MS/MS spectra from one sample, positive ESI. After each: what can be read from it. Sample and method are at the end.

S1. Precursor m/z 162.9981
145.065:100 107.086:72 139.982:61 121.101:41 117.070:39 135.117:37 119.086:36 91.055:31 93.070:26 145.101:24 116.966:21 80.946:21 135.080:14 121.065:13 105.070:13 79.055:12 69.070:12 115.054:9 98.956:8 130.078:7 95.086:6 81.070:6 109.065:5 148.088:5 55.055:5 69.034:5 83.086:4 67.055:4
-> Reads as inorganic or metal-containing ion. This scan alone may not settle the call. RT 9.2 min.

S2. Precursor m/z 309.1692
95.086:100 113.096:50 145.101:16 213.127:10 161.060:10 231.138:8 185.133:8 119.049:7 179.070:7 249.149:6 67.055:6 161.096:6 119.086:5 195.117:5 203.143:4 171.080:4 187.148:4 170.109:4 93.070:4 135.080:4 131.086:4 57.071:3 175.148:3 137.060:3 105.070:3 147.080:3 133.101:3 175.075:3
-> C17H25O5+; most likely C17H24O5 as [M+H]+. No structure assigned. RT 9.2 min.
Assigned peaks: m/z 249.149 C15H21O3+ (C2H4O2 lost); m/z 231.138 C15H19O2+ (C2H6O3 lost); m/z 213.127 C15H17O+ (C2H8O4 lost); m/z 203.143 C14H19O+ (C3H6O4 lost); m/z 195.117 C15H15+ (C2H10O5 lost); m/z 187.148 C14H19+ (C3H6O5 lost); m/z 185.133 C14H17+ (C3H8O5 lost); m/z 179.070 C10H11O3+ (C7H14O2 lost); m/z 161.096 C11H13O+ (C6H12O4 lost); m/z 161.060 C10H9O2+ (C7H16O3 lost); m/z 145.101 C11H13+ (C6H12O5 lost); m/z 119.086 C9H11+ (C8H14O5 lost); m/z 119.049 C8H7O+ (C9H18O4 lost); m/z 113.096 C7H13O+ (C10H12O4 lost); m/z 95.086 C7H11+; m/z 67.055 C5H7+

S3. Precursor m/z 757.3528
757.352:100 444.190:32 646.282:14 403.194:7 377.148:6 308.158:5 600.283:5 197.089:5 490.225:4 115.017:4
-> C38H50N6NaO9+; most likely C38H50N6O9 as [M+Na]+. No structure assigned. Class: Peptidomimetics. RT 9.3 min.
Assigned peaks: m/z 757.352 precursor; m/z 444.190 C24H27N3NaO4+; m/z 308.158 C13H23N3NaO4+; m/z 197.089 C7H14N2NaO3+

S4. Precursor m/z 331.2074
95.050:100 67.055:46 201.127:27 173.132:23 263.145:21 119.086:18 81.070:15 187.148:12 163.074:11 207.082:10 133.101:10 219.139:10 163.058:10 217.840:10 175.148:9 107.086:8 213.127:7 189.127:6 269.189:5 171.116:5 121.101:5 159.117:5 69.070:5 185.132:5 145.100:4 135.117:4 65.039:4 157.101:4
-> Neutral losses: C5H8 to 263.145. Fragments with one fitting formula: 173.132 C13H17+, 159.117 C12H15+, 133.101 C10H13+, 121.101 C9H13+, 119.086 C9H11+, 107.086 C8H11+, 95.050 C6H7O+, 81.070 C6H9+. RT 9.3 min.

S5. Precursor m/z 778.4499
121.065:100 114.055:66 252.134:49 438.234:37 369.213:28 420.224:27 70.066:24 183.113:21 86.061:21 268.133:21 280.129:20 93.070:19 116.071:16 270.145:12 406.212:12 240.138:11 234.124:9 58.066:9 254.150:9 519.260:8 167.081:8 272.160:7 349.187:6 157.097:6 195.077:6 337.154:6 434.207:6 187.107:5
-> Fragments with one fitting formula: 167.081 C8H11N2O2+, 157.097 C7H13N2O2+, 121.065 C8H9O+, 116.071 C5H10NO2+, 114.055 C5H8NO2+, 93.070 C7H9+, 86.061 C4H8NO+. RT 9.3 min.

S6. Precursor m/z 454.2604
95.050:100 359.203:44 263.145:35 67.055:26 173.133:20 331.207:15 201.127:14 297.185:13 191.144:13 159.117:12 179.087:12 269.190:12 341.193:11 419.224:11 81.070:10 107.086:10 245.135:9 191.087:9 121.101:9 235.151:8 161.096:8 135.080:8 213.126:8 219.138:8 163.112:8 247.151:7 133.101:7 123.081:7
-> Neutral losses: H2O + NH3 to 419.224. Fragments with one fitting formula: 173.133 C13H17+, 163.112 C11H15O+, 159.117 C12H15+, 135.080 C9H11O+, 133.101 C10H13+, 123.081 C8H11O+, 121.101 C9H13+, 107.086 C8H11+, 95.050 C6H7O+, 81.070 C6H9+. RT 9.3 min.

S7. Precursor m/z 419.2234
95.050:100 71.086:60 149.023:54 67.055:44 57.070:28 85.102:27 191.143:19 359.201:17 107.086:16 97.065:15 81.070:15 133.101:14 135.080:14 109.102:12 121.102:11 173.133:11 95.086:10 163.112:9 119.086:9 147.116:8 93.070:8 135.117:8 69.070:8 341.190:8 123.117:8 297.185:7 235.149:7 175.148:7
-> Fragments with one fitting formula: 173.133 C13H17+, 163.112 C11H15O+, 135.117 C10H15+, 135.080 C9H11O+, 133.101 C10H13+, 123.117 C9H15+, 119.086 C9H11+, 109.102 C8H13+, 107.086 C8H11+, 97.065 C6H9O+, 95.086 C7H11+, 95.050 C6H7O+, 93.070 C7H9+, 81.070 C6H9+, 69.070 C5H9+. RT 9.3 min.

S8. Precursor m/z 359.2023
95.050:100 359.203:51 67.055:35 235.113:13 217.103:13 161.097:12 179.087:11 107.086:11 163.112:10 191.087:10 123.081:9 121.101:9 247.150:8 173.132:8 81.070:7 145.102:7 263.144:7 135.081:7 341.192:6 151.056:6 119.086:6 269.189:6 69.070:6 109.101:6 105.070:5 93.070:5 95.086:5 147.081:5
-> Fragments with one fitting formula: 173.132 C13H17+, 163.112 C11H15O+, 145.102 C11H13+, 135.081 C9H11O+, 123.081 C8H11O+, 121.101 C9H13+, 119.086 C9H11+, 109.101 C8H13+, 107.086 C8H11+, 105.070 C8H9+, 95.050 C6H7O+, 81.070 C6H9+, 69.070 C5H9+. RT 9.3 min.

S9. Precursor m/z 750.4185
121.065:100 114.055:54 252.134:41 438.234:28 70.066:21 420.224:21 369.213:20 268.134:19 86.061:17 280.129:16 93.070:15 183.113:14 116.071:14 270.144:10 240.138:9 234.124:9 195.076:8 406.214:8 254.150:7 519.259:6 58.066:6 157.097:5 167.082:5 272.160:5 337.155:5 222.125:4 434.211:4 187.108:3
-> Best ion formula, uncertain: C39H56N7O8+. RT 9.3 min.
Assigned peaks: m/z 420.224 C20H30N5O5+; m/z 369.213 C17H29N4O5+; m/z 337.155 C20H21N2O3+; m/z 280.129 C13H18N3O4+; m/z 272.160 C12H22N3O4+; m/z 270.144 C10H18N6O3+•; m/z 268.134 C17H18NO2+; m/z 254.150 C12H20N3O3+; m/z 252.134 C12H18N3O3+; m/z 240.138 C16H18NO+; m/z 234.124 C12H16N3O2+; m/z 195.076 C9H11N2O3+; m/z 183.113 C9H15N2O2+; m/z 167.082 C8H11N2O2+; m/z 157.097 C7H13N2O2+; m/z 121.065 C8H9O+; m/z 116.071 C5H10NO2+; m/z 114.055 C5H8NO2+; m/z 93.070 C7H9+; m/z 86.061 C4H8NO+; m/z 70.066 C4H8N+; m/z 58.066 C3H8N+

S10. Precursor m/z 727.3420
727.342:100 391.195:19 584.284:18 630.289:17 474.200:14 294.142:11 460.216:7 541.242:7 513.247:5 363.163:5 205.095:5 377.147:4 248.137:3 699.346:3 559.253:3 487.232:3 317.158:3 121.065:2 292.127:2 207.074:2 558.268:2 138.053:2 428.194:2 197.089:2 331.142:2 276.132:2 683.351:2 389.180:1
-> Tentatively Antibiotic A-54556B, CC=CC=CC=CC(=O)NC(Cc1ccccc1)C(=O)NC1COC(=O)C2CCCN2C(=O)C(C)NC(=O)C(C)N(C)C(=O)C2CCCN2C1=O or a related isomer (C37H48N6O8, [M+Na]+). RT 9.3 min.
Assigned peaks: m/z 727.342 precursor; m/z 630.289 C32H41N5NaO7+ (C5H7NO lost); m/z 584.284 C31H39N5NaO5+ (C6H9NO3 lost); m/z 460.216 C20H31N5NaO6+; m/z 391.195 C17H28N4NaO5+; m/z 389.180 C17H26N4NaO5+; m/z 377.147 C20H22N2NaO4+; m/z 363.163 C12H23N6O7+; m/z 331.142 C19H20N2NaO2+; m/z 294.142 C12H21N3NaO4+; m/z 292.127 C12H19N3NaO4+; m/z 276.132 C12H19N3NaO3+; m/z 207.074 C8H12N2NaO3+; m/z 205.095 C9H14N2NaO2+; m/z 197.089 C7H14N2NaO3+; m/z 138.053 C5H9NNaO2+; m/z 121.065 C8H9O+
Structure candidates for C37H48N6O8 [M+Na]+, most likely first: Antibiotic A-54556B, CC=CC=CC=CC(=O)NC(Cc1ccccc1)C(=O)NC1COC(=O)C2CCCN2C(=O)C(C)NC(=O)C(C)N(C)C(=O)C2CCCN2C1=O, p=0.62; something else, p=0.38

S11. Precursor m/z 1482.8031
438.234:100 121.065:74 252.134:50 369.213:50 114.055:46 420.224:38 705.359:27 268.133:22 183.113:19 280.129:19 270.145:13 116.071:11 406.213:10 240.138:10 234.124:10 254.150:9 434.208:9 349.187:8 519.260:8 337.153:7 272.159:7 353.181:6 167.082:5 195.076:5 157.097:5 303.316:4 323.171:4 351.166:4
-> Fragments with one fitting formula: 167.082 C8H11N2O2+, 121.065 C8H9O+, 116.071 C5H10NO2+, 114.055 C5H8NO2+. RT 9.4 min.

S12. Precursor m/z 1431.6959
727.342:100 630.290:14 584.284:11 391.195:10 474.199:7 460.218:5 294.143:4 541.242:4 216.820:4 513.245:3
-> Best ion formula, uncertain: C74H96N12NaO16+. Some main peaks are unassigned, so the spectrum may be mixed. RT 9.4 min.

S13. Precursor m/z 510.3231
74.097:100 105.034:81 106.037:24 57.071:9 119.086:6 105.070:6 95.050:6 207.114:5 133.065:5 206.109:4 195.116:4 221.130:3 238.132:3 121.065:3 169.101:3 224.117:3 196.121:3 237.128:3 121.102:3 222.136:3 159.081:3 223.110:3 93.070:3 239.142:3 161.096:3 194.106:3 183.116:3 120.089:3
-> Fragments with one fitting formula: 119.086 C9H11+, 105.070 C8H9+, 95.050 C6H7O+. RT 9.4 min.

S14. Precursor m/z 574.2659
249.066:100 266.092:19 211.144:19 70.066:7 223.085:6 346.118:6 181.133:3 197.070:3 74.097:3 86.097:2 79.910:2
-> Best ion formula, uncertain: C31H36N5O6+. RT 9.4 min.
Assigned peaks: m/z 266.092 C15H12N3O2+; m/z 249.066 C15H9N2O2+; m/z 211.144 C11H19N2O2+; m/z 70.066 C4H8N+

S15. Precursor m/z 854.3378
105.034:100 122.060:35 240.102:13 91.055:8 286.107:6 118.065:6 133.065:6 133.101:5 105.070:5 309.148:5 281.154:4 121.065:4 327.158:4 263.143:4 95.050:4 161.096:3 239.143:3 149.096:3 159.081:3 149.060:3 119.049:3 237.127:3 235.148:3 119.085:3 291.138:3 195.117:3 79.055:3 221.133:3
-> [M+H]+ of C47H51NO14; best candidate, uncertain: Paclitaxel, CC(=O)OC1C(=O)C2(C)C(O)CC3OCC3(OC(C)=O)C2C(OC(=O)c2ccccc2)C2(O)CC(OC(=O)C(O)C(NC(=O)c3ccccc3)c3ccccc3)C(C)=C1C2(C)C. Class: Prenol lipids. RT 9.4 min.
Assigned peaks: m/z 309.148 C20H21O3+; m/z 286.107 C16H16NO4+; m/z 281.154 C19H21O2+; m/z 240.102 C15H14NO2+; m/z 133.101 C10H13+; m/z 133.065 C9H9O+; m/z 122.060 C7H8NO+; m/z 121.065 C8H9O+; m/z 118.065 C8H8N+; m/z 105.070 C8H9+; m/z 105.034 C7H5O+; m/z 91.055 C7H7+
Structure candidates for C47H51NO14 [M+H]+, most likely first: Paclitaxel, CC(=O)OC1C(=O)C2(C)C(O)CC3OCC3(OC(C)=O)C2C(OC(=O)c2ccccc2)C2(O)CC(OC(=O)C(O)C(NC(=O)c3ccccc3)c3ccccc3)C(C)=C1C2(C)C, p=0.53; CC(=O)OC1C(=O)C2(C)C(O)CC3OCC3(OC(=O)c3ccccc3)C2C(OC(C)=O)C2(O)CC(OC(=O)C(O)C(NC(=O)c3ccccc3)c3ccccc3)C(C)=C1C2(C)C, p=0.05; something else, p=0.42

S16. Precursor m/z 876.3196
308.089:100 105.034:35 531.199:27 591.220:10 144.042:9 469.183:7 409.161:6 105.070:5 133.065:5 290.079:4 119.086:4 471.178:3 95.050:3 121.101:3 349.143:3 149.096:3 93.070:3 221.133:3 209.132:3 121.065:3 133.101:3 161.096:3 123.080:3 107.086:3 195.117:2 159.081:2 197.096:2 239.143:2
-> [M+Na]+ of C47H51NO14; best candidate, uncertain: Paclitaxel, CC(=O)OC1C(=O)C2(C)C(O)CC3OCC3(OC(C)=O)C2C(OC(=O)c2ccccc2)C2(O)CC(OC(=O)C(O)C(NC(=O)c3ccccc3)c3ccccc3)C(C)=C1C2(C)C. RT 9.4 min.
Assigned peaks: m/z 591.220 C31H36NaO10+; m/z 531.199 C29H32NaO8+; m/z 469.183 C24H30NaO8+; m/z 409.161 C22H26NaO6+; m/z 308.089 C16H15NNaO4+; m/z 290.079 C16H13NNaO3+; m/z 144.042 C7H7NNaO+; m/z 133.065 C9H9O+; m/z 105.070 C8H9+; m/z 105.034 C7H5O+
Structure candidates for C47H51NO14 [M+Na]+, most likely first: Paclitaxel, CC(=O)OC1C(=O)C2(C)C(O)CC3OCC3(OC(C)=O)C2C(OC(=O)c2ccccc2)C2(O)CC(OC(=O)C(O)C(NC(=O)c3ccccc3)c3ccccc3)C(C)=C1C2(C)C, p=0.56; CC(=O)OC1C(=O)C2(C)C(O)CC3OCC3(OC(=O)c3ccccc3)C2C(OC(C)=O)C2(O)CC(OC(=O)C(O)C(NC(=O)c3ccccc3)c3ccccc3)C(C)=C1C2(C)C, p=0.05; CC(=O)OC1C(=O)C2(C)C(O)CC(OC(C)=O)C3(CO3)C2C(OC(=O)c2ccccc2)C2(O)CC(OC(=O)C(O)C(NC(=O)c3ccccc3)c3ccccc3)C(C)=C1C2(C)C, p=0.04; something else, p=0.35

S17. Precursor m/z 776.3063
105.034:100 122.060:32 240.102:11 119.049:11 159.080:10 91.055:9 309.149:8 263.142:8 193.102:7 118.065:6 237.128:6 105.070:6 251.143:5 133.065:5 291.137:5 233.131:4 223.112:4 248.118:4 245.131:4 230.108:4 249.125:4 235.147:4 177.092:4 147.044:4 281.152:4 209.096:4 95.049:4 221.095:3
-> Best ion formula, uncertain: C45H46NO11+. RT 9.4 min.
Assigned peaks: m/z 309.149 C20H21O3+; m/z 251.143 C18H19O+; m/z 240.102 C15H14NO2+; m/z 237.128 C17H17O+; m/z 223.112 C16H15O+; m/z 193.102 C15H13+; m/z 159.080 C11H11O+; m/z 133.065 C9H9O+; m/z 122.060 C7H8NO+; m/z 119.049 C8H7O+; m/z 118.065 C8H8N+; m/z 105.070 C8H9+; m/z 105.034 C7H5O+; m/z 91.055 C7H7+
Structure candidates, most likely first: CC(=O)OC1C2=C(C)C(OC(=O)C(O)C(NC(=O)c3ccccc3)c3ccccc3)CC(O)(C(OC(=O)c3ccccc3)c3ccccc3C1OC(C)=O)C2(C)C as [M+H]+, p=0.14; C=C1C2=CC(=O)C3(C)C(O)CC4OCC4(OC(C)=O)C3C(OC(=O)c3ccccc3)C(O)(CC1OC(=O)C(O)C(NC(=O)c1ccccc1)c1ccccc1)C2(C)C as [M+H-H2O]+, p=0.07; something else, p=0.79

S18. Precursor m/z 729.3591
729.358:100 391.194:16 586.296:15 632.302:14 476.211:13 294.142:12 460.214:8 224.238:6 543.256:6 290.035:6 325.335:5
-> C37H50N6NaO8+; most likely C37H50N6O8 as [M+Na]+. No structure assigned. RT 9.5 min.
Assigned peaks: m/z 729.358 precursor; m/z 586.296 C28H43N4NaO8+•; m/z 543.256 C26H35N6O7+ (C11H15NaO lost); m/z 476.211 C20H31N5NaO7+; m/z 460.214 C28H30NO5+; m/z 391.194 C14H27N6O7+; m/z 294.142 C12H21N3NaO4+; m/z 224.238 C15H30N+
Structure candidates for C37H50N6O8 [M+Na]+, most likely first: CCCC=CC=CC(=O)NC(Cc1ccccc1)C(=O)NC1COC(=O)C2CCCN2C(=O)C(C)NC(=O)C(C)N(C)C(=O)C2CCCN2C1=O (in silico), p=0.14; something else, p=0.86

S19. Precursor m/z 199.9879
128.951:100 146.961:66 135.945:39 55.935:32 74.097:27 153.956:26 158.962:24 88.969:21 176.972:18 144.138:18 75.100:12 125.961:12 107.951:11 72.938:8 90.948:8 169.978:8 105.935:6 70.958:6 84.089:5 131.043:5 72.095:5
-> Reads as inorganic or metal-containing ion. RT 9.5 min.

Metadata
Acquired on: Q Exactive HF
Preparation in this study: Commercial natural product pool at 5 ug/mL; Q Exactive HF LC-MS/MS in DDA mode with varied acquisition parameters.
Material: commercial natural products pool
Method: DDA, Top 7
Dose: 5 ug/mL
Data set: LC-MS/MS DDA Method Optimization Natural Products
